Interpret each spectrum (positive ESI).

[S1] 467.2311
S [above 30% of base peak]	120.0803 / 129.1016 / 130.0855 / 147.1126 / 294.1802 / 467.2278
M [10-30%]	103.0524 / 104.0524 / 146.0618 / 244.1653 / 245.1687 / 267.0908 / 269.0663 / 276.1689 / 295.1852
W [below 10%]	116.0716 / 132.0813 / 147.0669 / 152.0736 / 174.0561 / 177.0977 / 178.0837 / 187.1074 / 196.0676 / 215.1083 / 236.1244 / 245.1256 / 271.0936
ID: Best ion formula, uncertain: C22H35N4O5S+. Estimated probability 0.52. RT 3.5 min.
Chance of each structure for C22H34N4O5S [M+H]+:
- CSCCC(NC(C)=O)C(=O)NC(Cc1ccccc1)C(=O)NC(CCCCN)C(=O)O (in silico) 10%
- something else 90%
Peak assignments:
- 104.0524 C4H10NS+
- 120.0803 C8H10N+
- 129.1016 C6H13N2O+
- 130.0855 C6H12NO2+
- 147.1126 C6H15N2O2+
- 152.0736 C5H14NO2S+
- 177.0977 C5H13N4O3+
- 187.1074 C8H15N2O3+
- 215.1083 C11H19O2S+
- 236.1244 C8H18N3O5+
- 244.1653 C11H22N3O3+
- 267.0908 C11H15N4O2S+
- 276.1689 C15H22N3O2+ (loss of C7H13NO3S)
- 294.1802 C15H24N3O3+ (loss of C7H11NO2S)
- 467.2278 precursor

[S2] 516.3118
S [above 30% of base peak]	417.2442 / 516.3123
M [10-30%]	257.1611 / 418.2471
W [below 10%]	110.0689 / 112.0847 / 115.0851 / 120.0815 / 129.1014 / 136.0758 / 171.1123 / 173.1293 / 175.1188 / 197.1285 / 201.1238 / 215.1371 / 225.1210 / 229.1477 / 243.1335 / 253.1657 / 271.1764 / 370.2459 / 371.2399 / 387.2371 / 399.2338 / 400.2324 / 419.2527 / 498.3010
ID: Ion C22H42N7O7+, likely [M+H]+ of C22H41N7O7; structure open. Estimated probability 0.86. RT 3.5 min.
Peak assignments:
- 129.1014 C6H13N2O+
- 136.0758 C8H10NO+
- 171.1123 C8H15N2O2+
- 175.1188 C6H15N4O2+
- 197.1285 C10H17N2O2+
- 215.1371 C10H19N2O3+
- 253.1657 C12H21N4O2+
- 271.1764 C12H23N4O3+
- 417.2442 C17H33N6O6+ (loss of C5H9NO)
- 498.3010 C22H40N7O6+ (loss of H2O)
- 516.3123 precursor

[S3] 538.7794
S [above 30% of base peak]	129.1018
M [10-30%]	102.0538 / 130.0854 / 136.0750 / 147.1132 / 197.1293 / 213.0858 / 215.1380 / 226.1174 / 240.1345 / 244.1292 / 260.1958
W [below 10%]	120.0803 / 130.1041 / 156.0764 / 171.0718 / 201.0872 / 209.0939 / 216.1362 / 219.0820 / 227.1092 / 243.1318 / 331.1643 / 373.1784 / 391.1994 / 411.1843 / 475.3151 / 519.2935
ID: Low-mass fragments fit 120.0803 C8H10N+, 102.0538 C4H8NO2+. Formula: undetermined. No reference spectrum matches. RT 3.8 min.

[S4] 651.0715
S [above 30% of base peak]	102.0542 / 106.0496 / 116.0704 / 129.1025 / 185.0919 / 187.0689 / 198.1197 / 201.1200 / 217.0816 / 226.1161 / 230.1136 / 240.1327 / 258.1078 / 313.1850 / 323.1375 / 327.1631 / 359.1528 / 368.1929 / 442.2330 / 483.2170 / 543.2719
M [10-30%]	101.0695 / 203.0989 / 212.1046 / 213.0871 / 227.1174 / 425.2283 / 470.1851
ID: Low-mass fragments fit 129.1025 C6H13N2O+, 116.0704 C5H10NO2+, 106.0496 C3H8NO3+, 102.0542 C4H8NO2+, 101.0695 C4H9N2O+. Formula: undetermined. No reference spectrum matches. RT 3.0 min.

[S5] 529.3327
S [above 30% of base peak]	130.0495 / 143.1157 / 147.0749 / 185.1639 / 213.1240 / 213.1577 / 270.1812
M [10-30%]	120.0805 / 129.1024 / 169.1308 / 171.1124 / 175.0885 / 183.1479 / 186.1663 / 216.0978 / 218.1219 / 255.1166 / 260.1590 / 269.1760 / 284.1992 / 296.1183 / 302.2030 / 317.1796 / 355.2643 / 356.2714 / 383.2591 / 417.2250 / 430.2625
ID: Low-mass fragments fit 147.0749 C5H11N2O3+, 130.0495 C5H8NO3+, 129.1024 C6H13N2O+, 120.0805 C8H10N+. Commonly read as 120.0805 (phenylalanine immonium), though other structures fit. Formula: undetermined. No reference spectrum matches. RT 3.4 min.

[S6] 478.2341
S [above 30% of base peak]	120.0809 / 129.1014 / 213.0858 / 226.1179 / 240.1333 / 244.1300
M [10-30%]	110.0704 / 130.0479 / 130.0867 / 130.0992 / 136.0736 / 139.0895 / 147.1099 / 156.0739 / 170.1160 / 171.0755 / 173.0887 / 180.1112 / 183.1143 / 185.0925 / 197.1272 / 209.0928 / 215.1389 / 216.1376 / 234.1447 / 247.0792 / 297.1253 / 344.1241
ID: Low-mass fragments fit 171.0755 C7H11N2O3+, 130.0867 C6H12NO2+, 120.0809 C8H10N+, 110.0704 C5H8N3+. Commonly read as 120.0809 (phenylalanine immonium), though other structures fit. Formula: undetermined. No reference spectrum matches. RT 3.7 min.

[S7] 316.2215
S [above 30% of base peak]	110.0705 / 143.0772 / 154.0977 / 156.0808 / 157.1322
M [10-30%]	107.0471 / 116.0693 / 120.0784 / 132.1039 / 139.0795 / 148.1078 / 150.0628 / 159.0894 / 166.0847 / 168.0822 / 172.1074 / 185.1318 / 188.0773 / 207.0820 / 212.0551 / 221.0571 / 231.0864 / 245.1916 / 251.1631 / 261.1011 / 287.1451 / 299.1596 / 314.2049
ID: Low-mass fragments fit 116.0693 C5H10NO2+, 110.0705 C5H8N3+. Commonly read as 110.0705 (histidine immonium), though other structures fit. Formula: undetermined. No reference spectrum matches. RT 3.6 min.

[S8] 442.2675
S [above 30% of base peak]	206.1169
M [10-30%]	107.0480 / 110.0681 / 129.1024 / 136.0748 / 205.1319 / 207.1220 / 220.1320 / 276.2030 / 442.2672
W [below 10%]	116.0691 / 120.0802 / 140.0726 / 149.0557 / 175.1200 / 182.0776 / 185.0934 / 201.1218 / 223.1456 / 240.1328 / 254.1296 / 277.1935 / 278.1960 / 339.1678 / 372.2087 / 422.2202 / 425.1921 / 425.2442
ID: Ion C25H36N3O4+, likely [M+H]+ of C25H35N3O4; structure open. This scan alone may not settle the call. Estimated probability 0.80. RT 3.6 min.
Chance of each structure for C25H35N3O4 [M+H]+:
- NCCCCN(CCCNC(=O)CCc1ccc(O)cc1)C(=O)CCc1ccc(O)cc1 (in silico) 9%
- O=C(CCc1ccc(O)cc1)NCCCCNCCCNC(=O)CCc1ccc(O)cc1 (in silico) 4%
- something else 87%
Peak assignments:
- 107.0480 C7H7O+
- 120.0802 C8H10N+
- 129.1024 C6H13N2O+
- 136.0748 C8H10NO+
- 149.0557 C4H9N2O4+
- 201.1218 C9H17N2O3+
- 205.1319 C12H17N2O+
- 206.1169 C12H16NO2+
- 220.1320 C13H18NO2+
- 240.1328 C11H18N3O3+
- 277.1935 C21H25+ (loss of C4H11N3O4)
- 339.1678 C20H23N2O3+ (loss of C5H13NO)
- 425.2442 C25H33N2O4+ (loss of NH3)
- 442.2672 precursor

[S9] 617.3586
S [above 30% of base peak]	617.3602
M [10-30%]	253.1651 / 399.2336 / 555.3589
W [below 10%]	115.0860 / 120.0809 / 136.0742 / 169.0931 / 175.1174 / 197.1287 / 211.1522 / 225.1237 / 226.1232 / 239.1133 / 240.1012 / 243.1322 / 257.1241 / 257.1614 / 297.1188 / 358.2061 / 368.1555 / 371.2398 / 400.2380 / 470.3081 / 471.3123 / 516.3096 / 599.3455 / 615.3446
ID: Best ion formula, uncertain: C26H49N8O9+. Estimated probability 0.68. RT 3.2 min.
Peak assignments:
- 115.0860 C5H11N2O+
- 120.0809 C8H10N+
- 136.0742 C8H10NO+
- 175.1174 C6H15N4O2+
- 197.1287 C10H17N2O2+
- 211.1522 C8H17N7+•
- 225.1237 C11H17N2O3+
- 239.1133 C10H15N4O3+
- 240.1012 C15H14NO2+
- 243.1322 C11H19N2O4+
- 253.1651 C12H21N4O2+
- 368.1555 C15H22N5O6+
- 471.3123 C18H43N6O8+ (loss of C8H6N2O)
- 516.3096 C22H42N7O7+ (loss of C4H7NO2)
- 555.3589 C25H47N8O6+ (loss of CH2O3)
- 599.3455 C26H47N8O8+ (loss of H2O)
- 617.3602 precursor

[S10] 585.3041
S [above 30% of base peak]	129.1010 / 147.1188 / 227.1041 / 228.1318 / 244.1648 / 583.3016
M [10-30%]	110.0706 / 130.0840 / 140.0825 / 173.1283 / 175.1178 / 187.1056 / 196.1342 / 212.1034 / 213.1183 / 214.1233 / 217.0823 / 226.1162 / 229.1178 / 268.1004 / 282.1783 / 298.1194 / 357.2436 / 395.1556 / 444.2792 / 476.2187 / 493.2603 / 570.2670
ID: Low-mass fragments fit 110.0706 C5H8N3+. Commonly read as 110.0706 (histidine immonium), though other structures fit. Formula: undetermined. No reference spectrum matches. RT 3.9 min.

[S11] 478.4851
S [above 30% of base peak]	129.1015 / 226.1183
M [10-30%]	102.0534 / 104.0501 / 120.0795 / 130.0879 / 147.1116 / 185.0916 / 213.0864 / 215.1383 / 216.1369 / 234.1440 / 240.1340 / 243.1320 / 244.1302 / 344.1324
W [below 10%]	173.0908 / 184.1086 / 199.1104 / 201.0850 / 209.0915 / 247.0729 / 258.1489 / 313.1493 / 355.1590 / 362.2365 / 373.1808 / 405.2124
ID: Low-mass fragments fit 173.0908 C7H13N2O3+, 147.1116 C6H15N2O2+, 120.0795 C8H10N+. Commonly read as 120.0795 (phenylalanine immonium), though other structures fit. Formula: undetermined. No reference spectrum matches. RT 3.7 min.

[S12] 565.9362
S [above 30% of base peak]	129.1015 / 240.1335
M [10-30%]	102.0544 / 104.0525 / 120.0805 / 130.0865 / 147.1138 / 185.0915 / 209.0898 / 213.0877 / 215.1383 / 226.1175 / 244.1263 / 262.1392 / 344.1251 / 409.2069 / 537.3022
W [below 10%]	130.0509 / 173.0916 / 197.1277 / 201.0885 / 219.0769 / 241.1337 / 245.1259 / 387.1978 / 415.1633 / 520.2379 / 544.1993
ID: Low-mass fragments fit 130.0865 C6H12NO2+, 120.0805 C8H10N+, 102.0544 C4H8NO2+. Formula: undetermined. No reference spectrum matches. RT 3.9 min.

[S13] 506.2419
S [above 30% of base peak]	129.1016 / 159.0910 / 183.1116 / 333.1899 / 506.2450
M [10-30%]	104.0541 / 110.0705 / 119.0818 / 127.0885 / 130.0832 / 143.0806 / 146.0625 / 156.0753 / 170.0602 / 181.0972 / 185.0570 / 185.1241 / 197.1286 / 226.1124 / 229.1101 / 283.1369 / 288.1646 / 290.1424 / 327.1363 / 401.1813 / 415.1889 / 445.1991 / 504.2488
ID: Low-mass fragments fit 159.0910 C10H11N2+, 156.0753 C6H10N3O2+, 143.0806 C6H11N2O2+, 110.0705 C5H8N3+. Commonly read as 159.0910 (tryptophan immonium), 110.0705 (histidine immonium), though other structures fit. Formula: undetermined. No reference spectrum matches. RT 3.7 min.

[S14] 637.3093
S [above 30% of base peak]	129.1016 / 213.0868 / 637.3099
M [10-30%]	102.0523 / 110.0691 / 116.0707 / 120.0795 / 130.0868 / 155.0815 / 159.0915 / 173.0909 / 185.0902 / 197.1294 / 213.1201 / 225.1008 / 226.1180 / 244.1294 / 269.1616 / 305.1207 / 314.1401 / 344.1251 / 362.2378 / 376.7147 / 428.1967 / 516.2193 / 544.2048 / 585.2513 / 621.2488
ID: Low-mass fragments fit 173.0909 C7H13N2O3+, 120.0795 C8H10N+, 116.0707 C5H10NO2+. Commonly read as 120.0795 (phenylalanine immonium), though other structures fit. Formula: undetermined. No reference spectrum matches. RT 3.7 min.

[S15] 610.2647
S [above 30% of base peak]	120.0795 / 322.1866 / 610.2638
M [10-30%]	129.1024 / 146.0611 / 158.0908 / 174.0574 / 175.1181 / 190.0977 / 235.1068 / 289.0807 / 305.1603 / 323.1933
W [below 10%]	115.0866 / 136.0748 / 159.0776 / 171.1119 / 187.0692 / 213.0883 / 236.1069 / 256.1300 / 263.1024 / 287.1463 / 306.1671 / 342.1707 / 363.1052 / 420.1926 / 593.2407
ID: Low-mass fragments fit 129.1024 C6H13N2O+, 120.0795 C8H10N+, 115.0866 C5H11N2O+. Commonly read as 120.0795 (phenylalanine immonium), though other structures fit. Formula: undetermined. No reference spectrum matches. RT 3.8 min.

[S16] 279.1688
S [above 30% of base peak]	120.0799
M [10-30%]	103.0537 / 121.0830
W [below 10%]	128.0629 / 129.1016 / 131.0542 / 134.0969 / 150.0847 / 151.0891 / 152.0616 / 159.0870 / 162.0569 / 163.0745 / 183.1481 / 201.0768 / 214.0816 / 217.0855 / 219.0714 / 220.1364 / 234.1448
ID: Ion C15H23N2O3+, likely [M+H]+ of C15H22N2O3; structure open. Estimated probability 0.80. RT 3.4 min.
Peak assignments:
- 103.0537 C8H7+ (loss of C7H16N2O3)
- 120.0799 C8H10N+ (loss of C7H13NO3)
- 129.1016 C6H13N2O+ (loss of C9H10O2)
- 163.0745 C10H11O2+ (loss of C5H12N2O)
- 183.1481 C10H19N2O+ (loss of C5H4O2)

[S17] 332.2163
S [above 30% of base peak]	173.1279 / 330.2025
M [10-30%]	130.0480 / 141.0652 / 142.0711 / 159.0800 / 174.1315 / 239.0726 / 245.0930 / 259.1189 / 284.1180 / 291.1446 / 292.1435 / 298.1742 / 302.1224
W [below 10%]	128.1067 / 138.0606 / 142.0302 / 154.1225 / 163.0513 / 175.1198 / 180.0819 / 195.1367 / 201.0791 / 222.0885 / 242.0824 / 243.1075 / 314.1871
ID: Composition C15H30N3O5+; not identified further. This scan alone may not settle the call. RT 3.6 min.

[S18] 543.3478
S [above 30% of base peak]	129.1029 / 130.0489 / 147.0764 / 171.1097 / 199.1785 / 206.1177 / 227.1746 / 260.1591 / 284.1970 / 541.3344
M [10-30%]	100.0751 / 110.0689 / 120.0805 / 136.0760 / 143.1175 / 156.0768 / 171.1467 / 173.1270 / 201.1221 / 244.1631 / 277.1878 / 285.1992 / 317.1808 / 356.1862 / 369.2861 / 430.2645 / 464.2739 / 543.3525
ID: Low-mass fragments fit 143.1175 C7H15N2O+, 136.0760 C8H10NO+, 130.0489 C5H8NO3+, 120.0805 C8H10N+. Commonly read as 136.0760 (tyrosine immonium), 120.0805 (phenylalanine immonium), though other structures fit. Formula: undetermined. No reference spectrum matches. RT 3.8 min.

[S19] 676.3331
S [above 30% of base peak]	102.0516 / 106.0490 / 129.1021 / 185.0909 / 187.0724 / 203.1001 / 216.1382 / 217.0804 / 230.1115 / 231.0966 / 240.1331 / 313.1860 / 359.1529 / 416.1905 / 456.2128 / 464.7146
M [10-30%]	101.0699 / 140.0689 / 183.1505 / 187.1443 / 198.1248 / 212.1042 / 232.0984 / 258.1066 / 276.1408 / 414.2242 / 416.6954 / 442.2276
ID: Low-mass fragments fit 129.1021 C6H13N2O+, 106.0490 C3H8NO3+, 101.0699 C4H9N2O+. Formula: undetermined. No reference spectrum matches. RT 3.1 min.

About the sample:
Organism or sample type: Mus musculus
Acquired on: maXis
Preparation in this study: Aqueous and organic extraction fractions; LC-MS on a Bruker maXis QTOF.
Sample: extract: aqueous
Title: Mouse dataset
Repository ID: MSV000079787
